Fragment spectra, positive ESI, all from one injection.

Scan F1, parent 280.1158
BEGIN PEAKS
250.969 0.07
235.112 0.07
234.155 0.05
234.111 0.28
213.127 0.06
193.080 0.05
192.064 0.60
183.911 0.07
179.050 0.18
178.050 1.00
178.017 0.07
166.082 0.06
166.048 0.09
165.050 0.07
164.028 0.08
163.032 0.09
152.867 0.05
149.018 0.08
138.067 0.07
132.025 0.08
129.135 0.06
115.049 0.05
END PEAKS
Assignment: Neutral losses: CH2O2 to 234.111. Small ions: 115.049 C4H7N2O2+. No formula scored well. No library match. Eluted at 3.6 min.

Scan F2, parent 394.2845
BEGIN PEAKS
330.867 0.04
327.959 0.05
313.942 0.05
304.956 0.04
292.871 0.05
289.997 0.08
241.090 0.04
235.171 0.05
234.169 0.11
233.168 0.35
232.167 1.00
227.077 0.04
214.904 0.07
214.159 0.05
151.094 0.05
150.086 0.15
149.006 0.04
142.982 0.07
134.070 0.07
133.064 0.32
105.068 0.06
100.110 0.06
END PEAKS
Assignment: Likely formula C25H35N3O ([M+H]+, ion C25H36N3O+). Some main peaks are unassigned, so the spectrum may be mixed. Eluted at 4.9 min.

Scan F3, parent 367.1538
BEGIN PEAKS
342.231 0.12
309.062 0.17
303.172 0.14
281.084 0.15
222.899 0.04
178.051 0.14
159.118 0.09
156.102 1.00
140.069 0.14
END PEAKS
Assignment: Small ions: 159.118 C12H15+. Candidate ion formulas, none certain: C14H27N2O7S+ (74% of fragment height). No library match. Eluted at 1.3 min.

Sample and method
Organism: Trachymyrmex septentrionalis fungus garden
Instrument: maXis
Study design: Fungus garden extracts from Trachymyrmex septentrionalis ant colonies were profiled by LC-MS/MS to test an ion identity networking workflow. The design is observational across colonies, with methanol blanks and a standard mix.
Method: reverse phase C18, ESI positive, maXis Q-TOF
Material: fungus garden
Extract: dichloromethane-methanol 2:1
Latitude and longitude as deposited: 33.08 N, 81.77 W
Title: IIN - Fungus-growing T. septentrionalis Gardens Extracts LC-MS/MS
